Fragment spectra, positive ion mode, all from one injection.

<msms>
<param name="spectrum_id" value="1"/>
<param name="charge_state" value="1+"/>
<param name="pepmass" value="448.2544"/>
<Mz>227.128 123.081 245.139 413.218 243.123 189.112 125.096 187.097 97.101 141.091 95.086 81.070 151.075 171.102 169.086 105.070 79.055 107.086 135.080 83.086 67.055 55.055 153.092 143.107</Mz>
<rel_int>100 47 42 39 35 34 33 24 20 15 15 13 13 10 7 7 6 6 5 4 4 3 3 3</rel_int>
<ann>"C12H19O4+" "C8H11O+" "C12H21O5+" "C21H33O8+ (H2O + NH3 lost)" "C12H19O5+" "C9H17O4+" "C8H13O+" "C9H15O4+" "C7H13+" "C8H13O2+" "C7H11+" "C6H9+" "C9H11O2+" "C9H15O3+" "C9H13O3+" "C8H9+" "C6H7+" "C8H11+" "C9H11O+" "C6H11+" "" "" "" ""</ann>
</msms>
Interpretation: Best ion formula, uncertain: C21H38NO9+. RT 227 s.

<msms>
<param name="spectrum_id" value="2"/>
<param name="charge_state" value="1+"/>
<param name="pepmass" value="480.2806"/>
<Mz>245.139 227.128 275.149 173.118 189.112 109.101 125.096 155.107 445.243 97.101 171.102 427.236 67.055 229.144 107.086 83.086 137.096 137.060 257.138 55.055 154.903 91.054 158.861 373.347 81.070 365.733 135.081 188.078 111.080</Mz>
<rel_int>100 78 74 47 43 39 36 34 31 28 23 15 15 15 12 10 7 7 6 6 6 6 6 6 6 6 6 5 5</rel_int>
<ann>"C12H21O5+" "C12H19O4+" "C13H23O6+" "C9H17O3+" "C9H17O4+" "C8H13+" "C8H13O+" "C9H15O2+" "C22H37O9+ (H2O + NH3 lost)" "C7H13+" "C9H15O3+" "" "C5H7+" "C12H21O4+" "C8H11+" "C6H11+" "C9H13O+" "C8H9O2+" "" "C4H7+" "" "C7H7+" "" "" "C6H9+" "" "C9H11O+" "" "C7H11O+"</ann>
</msms>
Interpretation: Best ion formula, uncertain: C22H42NO10+. RT 225 s.

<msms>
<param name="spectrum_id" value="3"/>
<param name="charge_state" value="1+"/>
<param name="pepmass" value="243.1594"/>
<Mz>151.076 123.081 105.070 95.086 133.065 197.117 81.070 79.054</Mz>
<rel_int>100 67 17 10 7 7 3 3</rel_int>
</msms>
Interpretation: Ion C13H23O4+, likely [M+H]+ of C13H22O4; structure open. Much of the strong signal is not assigned to this ion. RT 227 s.

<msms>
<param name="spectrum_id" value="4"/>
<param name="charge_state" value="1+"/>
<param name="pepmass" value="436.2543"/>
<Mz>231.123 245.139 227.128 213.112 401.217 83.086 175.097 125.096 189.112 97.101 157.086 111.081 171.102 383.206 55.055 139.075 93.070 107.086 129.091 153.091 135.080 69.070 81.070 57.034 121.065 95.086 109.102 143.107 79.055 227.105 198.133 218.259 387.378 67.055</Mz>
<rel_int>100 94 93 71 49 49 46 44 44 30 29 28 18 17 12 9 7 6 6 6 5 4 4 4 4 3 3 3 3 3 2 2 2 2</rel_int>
<ann>"C11H19O5+" "C12H21O5+ (C8H17NO4 lost)" "C12H19O4+" "C11H17O4+" "C20H33O8+ (H2O + NH3 lost)" "C6H11+" "C8H15O4+" "C8H13O+" "C9H17O4+" "C7H13+" "C8H13O3+" "C7H11O+" "C9H15O3+" "C20H31O7+ (2 H2O + NH3 lost)" "C4H7+" "C8H11O2+" "C7H9+" "C8H11+" "C7H13O2+" "C9H13O2+" "C9H11O+" "C5H9+" "C6H9+" "C3H5O+" "" "" "" "" "" "" "" "" "" ""</ann>
</msms>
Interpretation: Best ion formula, uncertain: C20H38NO9+. RT 227 s.

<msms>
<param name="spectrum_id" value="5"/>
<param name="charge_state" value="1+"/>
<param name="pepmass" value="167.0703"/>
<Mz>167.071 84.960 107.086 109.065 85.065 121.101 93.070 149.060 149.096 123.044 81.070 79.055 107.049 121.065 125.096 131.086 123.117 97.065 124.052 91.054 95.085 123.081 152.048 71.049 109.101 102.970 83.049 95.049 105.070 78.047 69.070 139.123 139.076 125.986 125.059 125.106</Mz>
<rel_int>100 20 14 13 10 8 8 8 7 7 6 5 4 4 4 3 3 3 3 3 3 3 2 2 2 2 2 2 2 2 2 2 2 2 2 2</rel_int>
<ann>"C9H11O3+ (precursor)" "" "" "C7H9O+ (C2H2O2 lost)" "C5H9O+ (C4H2O2 lost)" "" "C7H9+ (C2H2O3 lost)" "C9H9O2+ (H2O lost)" "" "C7H7O2+ (C2H4O lost)" "C6H9+ (C3H2O3 lost)" "C6H7+ (C3H4O3 lost)" "C7H7O+ (C2H4O2 lost)" "C8H9O+ (CH2O2 lost)" "" "" "" "C6H9O+ (C3H2O2 lost)" "C7H8O2+•" "C7H7+ (C2H4O3 lost)" "C7H11+ (C2O3 lost)" "C8H11O+ (CO2 lost)" "C8H8O3+•" "C4H7O+ (C5H4O2 lost)" "" "" "C5H7O+ (C4H4O2 lost)" "C6H7O+ (C3H4O2 lost)" "C8H9+ (CH2O3 lost)" "" "C5H9+ (C4H2O3 lost)" "" "C8H11O2+ (CO lost)" "" "C7H9O2+ (C2H2O lost)" ""</ann>
</msms>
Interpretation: Ion C9H11O3+, likely [M+H]+ of C9H10O3; structure open. Estimated probability 0.83. RT 222 s.

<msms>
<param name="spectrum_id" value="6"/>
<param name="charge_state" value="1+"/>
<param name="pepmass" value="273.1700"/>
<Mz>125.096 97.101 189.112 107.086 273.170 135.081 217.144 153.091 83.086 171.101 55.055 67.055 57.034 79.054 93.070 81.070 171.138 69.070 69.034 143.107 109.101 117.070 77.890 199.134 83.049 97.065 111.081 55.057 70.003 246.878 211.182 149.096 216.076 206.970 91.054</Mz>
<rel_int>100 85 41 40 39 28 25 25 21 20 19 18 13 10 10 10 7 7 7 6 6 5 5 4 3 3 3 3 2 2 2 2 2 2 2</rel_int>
<ann>"C8H13O+ (C6H12O4 lost)" "C7H13+ (C7H12O5 lost)" "C9H17O4+ (C5H8O lost)" "C8H11+ (C6H14O5 lost)" "C14H25O5+ (precursor)" "C9H11O+ (C5H14O4 lost)" "C11H21O4+ (C3H4O lost)" "C9H13O2+ (C5H12O3 lost)" "C6H11+ (C8H14O5 lost)" "C9H15O3+ (C5H10O2 lost)" "C4H7+" "C5H7+" "C3H5O+" "C6H7+ (C8H18O5 lost)" "C7H9+ (C7H16O5 lost)" "C6H9+ (C8H16O5 lost)" "C10H19O2+ (C4H6O3 lost)" "C5H9+" "C4H5O+" "C8H15O2+ (C6H10O3 lost)" "C8H13+ (C6H12O5 lost)" "C9H9+ (C5H16O5 lost)" "" "C11H19O3+ (C3H6O2 lost)" "" "" "" "" "" "" "" "" "" "" ""</ann>
</msms>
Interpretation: Ion C14H25O5+, likely [M+H]+ of C14H24O5; structure open. Estimated probability 0.82. RT 218 s.

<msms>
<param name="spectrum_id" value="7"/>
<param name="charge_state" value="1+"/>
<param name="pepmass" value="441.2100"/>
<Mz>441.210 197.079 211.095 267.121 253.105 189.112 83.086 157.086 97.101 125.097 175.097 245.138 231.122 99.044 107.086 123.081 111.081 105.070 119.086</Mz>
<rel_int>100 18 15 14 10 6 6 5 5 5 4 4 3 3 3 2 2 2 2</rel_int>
<ann>"C20H34NaO9+ (precursor)" "C8H14NaO4+" "C9H16NaO4+" "C12H20NaO5+ (C8H14O4 lost)" "C11H18NaO5+ (C9H16O4 lost)" "C9H17O4+" "C6H11+" "C8H13O3+" "C7H13+" "C8H13O+" "C8H15O4+" "C12H21O5+ (C8H13NaO4 lost)" "C11H19O5+" "C5H7O2+" "C8H11+" "C8H11O+" "C7H11O+" "C8H9+" "C9H11+"</ann>
</msms>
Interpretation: Best ion formula, uncertain: C20H34NaO9+. RT 226 s.

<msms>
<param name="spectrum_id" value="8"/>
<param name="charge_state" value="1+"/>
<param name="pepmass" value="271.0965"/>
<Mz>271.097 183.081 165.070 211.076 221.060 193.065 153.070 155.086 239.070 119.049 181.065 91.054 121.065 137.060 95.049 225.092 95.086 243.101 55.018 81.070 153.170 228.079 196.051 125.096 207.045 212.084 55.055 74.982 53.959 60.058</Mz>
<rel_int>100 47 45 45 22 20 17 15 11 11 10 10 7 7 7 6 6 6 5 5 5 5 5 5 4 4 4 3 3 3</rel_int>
<ann>"C16H15O4+ (precursor)" "C13H11O+ (C3H4O3 lost)" "C13H9+ (C3H6O4 lost)" "C14H11O2+ (C2H4O2 lost)" "C15H9O2+ (CH6O2 lost)" "C14H9O+ (C2H6O3 lost)" "C12H9+ (C4H6O4 lost)" "C12H11+ (C4H4O4 lost)" "C15H11O3+ (CH4O lost)" "C8H7O+ (C8H8O3 lost)" "C13H9O+ (C3H6O3 lost)" "C7H7+ (C9H8O4 lost)" "C8H9O+ (C8H6O3 lost)" "C8H9O2+ (C8H6O2 lost)" "C6H7O+ (C10H8O3 lost)" "C15H13O2+ (CH2O2 lost)" "" "" "C3H3O+" "C6H9+ (C10H6O4 lost)" "" "" "" "" "" "" "C4H7+" "" "" ""</ann>
</msms>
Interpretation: [M+H]+ of C16H14O4; a weak lead is COc1cc(C=Cc2ccc(O)c(C=O)c2)ccc1O or something close to it. Likely class: Stilbenes. Estimated probability 0.50. RT 225 s.
Structure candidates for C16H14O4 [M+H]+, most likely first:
COc1cc(C=Cc2ccc(O)c(C=O)c2)ccc1O 0.12
COc1cc(C=Cc2ccc(O)cc2)cc(C=O)c1O (in silico) 0.05
none of these 0.83

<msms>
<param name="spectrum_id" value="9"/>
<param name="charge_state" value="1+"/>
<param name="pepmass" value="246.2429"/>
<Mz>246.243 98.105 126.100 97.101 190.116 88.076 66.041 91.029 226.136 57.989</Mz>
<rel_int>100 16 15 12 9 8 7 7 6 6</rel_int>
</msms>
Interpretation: Best ion formula, uncertain: C14H32NO2+. RT 226 s.

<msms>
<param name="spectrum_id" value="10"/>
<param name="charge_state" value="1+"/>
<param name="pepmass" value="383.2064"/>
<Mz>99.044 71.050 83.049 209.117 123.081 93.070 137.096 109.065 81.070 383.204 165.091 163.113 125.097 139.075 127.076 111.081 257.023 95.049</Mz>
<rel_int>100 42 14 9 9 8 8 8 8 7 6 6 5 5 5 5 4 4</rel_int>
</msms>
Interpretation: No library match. Candidate ion formulas, none certain: C20H31O7+, score 0.84. If right, neutral C20H30O7, [M+H]+. Under C20H31O7+: fragments: 209.117 C12H17O3+, 165.091 C10H13O2+, 163.113 C11H15O+, 139.075 C8H11O2+, 137.096 C9H13O+, 127.076 C7H11O2+, 125.097 C8H13O+, 123.081 C8H11O+, 111.081 C7H11O+, 109.065 C7H9O+, 99.044 C5H7O2+, 95.049 C6H7O+, 93.070 C7H9+, 83.049 C5H7O+, 81.070 C6H9+, 71.050 C4H7O+. RT 219 s.

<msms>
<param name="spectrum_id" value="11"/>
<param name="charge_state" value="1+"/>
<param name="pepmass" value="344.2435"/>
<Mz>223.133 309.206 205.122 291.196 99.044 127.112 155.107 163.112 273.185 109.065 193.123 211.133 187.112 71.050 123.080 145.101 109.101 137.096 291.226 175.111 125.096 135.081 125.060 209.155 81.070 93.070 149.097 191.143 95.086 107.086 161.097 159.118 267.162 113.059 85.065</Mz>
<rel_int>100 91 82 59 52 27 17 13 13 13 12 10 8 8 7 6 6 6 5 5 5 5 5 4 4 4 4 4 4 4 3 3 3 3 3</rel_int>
<ann>"" "C18H29O4+ (H2O + NH3 lost)" "" "C18H27O3+ (2 H2O + NH3 lost)" "C5H7O2+" "C8H15O+" "C9H15O2+ (C9H19NO3 lost)" "C11H15O+ (C7H19NO4 lost)" "C18H25O2+ (H9NO3 lost)" "C7H9O+" "" "C12H19O3+ (C6H15NO2 lost)" "C13H15O+ (C5H19NO4 lost)" "C4H7O+" "C8H11O+" "C11H13+ (C7H21NO5 lost)" "C8H13+" "C9H13O+" "" "C12H15O+ (C6H19NO4 lost)" "C8H13O+" "C9H11O+" "C7H9O2+" "" "C6H9+" "C7H9+" "" "" "" "" "" "" "" "" ""</ann>
</msms>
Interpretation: Ion C18H34NO5+, likely [M+NH4]+ of C18H30O5; structure open. Estimated probability 0.91. RT 223 s.

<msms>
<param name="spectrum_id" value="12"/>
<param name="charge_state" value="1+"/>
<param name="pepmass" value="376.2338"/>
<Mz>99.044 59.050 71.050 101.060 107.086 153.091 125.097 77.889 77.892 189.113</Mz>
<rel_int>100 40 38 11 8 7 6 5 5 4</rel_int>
<ann>"C5H7O2+" "C3H7O+" "C4H7O+" "C5H9O2+" "C8H11+" "C9H13O2+" "C8H13O+" "" "" ""</ann>
</msms>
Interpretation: Ion C18H34NO7+, likely [M+NH4]+ of C18H30O7; structure open. This scan alone may not settle the call. Estimated probability 0.80. RT 226 s.

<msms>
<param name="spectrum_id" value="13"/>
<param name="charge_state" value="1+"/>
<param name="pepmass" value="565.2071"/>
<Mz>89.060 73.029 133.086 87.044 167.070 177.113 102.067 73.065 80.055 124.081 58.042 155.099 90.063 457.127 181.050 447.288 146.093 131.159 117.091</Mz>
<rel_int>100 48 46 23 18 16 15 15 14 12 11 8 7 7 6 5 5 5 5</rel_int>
<ann>"C4H9O2+" "C3H5O2+" "C6H13O3+" "C4H7O2+" "C9H11O3+" "C8H17O4+" "" "C4H9O+" "" "" "" "" "" "" "C9H9O4+" "" "" "" "C6H13O2+"</ann>
</msms>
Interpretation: Best ion formula, uncertain: C31H33O10+. The call may need more than this one scan. Estimated probability 0.54. RT 225 s.

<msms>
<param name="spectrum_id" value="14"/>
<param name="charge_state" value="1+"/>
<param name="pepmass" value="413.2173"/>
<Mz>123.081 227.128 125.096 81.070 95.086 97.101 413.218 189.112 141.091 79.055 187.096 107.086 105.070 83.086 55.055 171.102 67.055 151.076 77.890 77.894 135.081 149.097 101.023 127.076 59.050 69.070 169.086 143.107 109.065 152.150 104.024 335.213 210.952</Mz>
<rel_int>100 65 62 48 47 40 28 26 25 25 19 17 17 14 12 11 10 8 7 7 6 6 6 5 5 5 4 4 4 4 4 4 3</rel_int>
<ann>"C8H11O+" "C12H19O4+ (C9H14O4 lost)" "C8H13O+" "C6H9+" "C7H11+" "C7H13+" "C21H33O8+ (precursor)" "C9H17O4+" "C8H13O2+" "C6H7+" "C9H15O4+" "C8H11+" "C8H9+" "C6H11+" "C4H7+" "C9H15O3+" "C5H7+" "C9H11O2+" "" "" "C9H11O+" "C10H13O+" "C4H5O3+" "C7H11O2+" "C3H7O+" "C5H9+" "C9H13O3+" "C8H15O2+" "C7H9O+" "" "" "" ""</ann>
</msms>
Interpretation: Best ion formula, uncertain: C21H33O8+. Another ion of the same compound would help confirm this. Estimated probability 0.72. RT 228 s.

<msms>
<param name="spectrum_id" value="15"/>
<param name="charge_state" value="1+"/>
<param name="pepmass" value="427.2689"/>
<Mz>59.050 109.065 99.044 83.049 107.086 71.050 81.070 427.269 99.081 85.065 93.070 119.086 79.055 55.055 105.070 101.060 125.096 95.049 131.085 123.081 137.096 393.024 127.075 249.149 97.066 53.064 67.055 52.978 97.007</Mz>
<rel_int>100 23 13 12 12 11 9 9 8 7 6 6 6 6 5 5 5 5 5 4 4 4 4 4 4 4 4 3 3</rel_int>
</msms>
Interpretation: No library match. No confident formula. Fragments with one fitting formula: 109.065 C7H9O+, 107.086 C8H11+, 99.081 C6H11O+, 99.044 C5H7O2+, 93.070 C7H9+, 85.065 C5H9O+, 83.049 C5H7O+, 81.070 C6H9+, 79.055 C6H7+, 71.050 C4H7O+. RT 221 s.

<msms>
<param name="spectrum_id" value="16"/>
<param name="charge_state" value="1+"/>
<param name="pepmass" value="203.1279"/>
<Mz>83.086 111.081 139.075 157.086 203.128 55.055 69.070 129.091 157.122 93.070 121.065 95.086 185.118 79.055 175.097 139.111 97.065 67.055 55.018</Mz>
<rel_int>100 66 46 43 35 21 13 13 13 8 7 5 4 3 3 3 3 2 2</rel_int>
<ann>"C6H11+ (C4H8O4 lost)" "C7H11O+ (C3H8O3 lost)" "C8H11O2+ (C2H8O2 lost)" "C8H13O3+ (C2H6O lost)" "C10H19O4+ (precursor)" "C4H7+ (C6H12O4 lost)" "C5H9+ (C5H10O4 lost)" "C7H13O2+ (C3H6O2 lost)" "C9H17O2+ (CH2O2 lost)" "C7H9+ (C3H10O4 lost)" "C8H9O+ (C2H10O3 lost)" "C7H11+ (C3H8O4 lost)" "C10H17O3+ (H2O lost)" "" "" "" "" "" ""</ann>
</msms>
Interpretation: Tentatively 8-ethoxy-8-oxooctanoic acid, CCOC(=O)CCCCCCC(=O)O (C10H18O4, [M+H]+). Likely class: Fatty Acyls. Estimated probability 0.69. RT 218 s.
Structure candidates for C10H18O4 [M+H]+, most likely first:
8-ethoxy-8-oxooctanoic acid, CCOC(=O)CCCCCCC(=O)O 0.69
Sebacic acid, O=C(O)CCCCCCCCC(=O)O 0.04
none of these 0.27

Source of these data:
Source: Homo sapiens
Mass spectrometer: Q Exactive
Sample: material: skin swab
Study: Pharm vs Control Skin study
Accession: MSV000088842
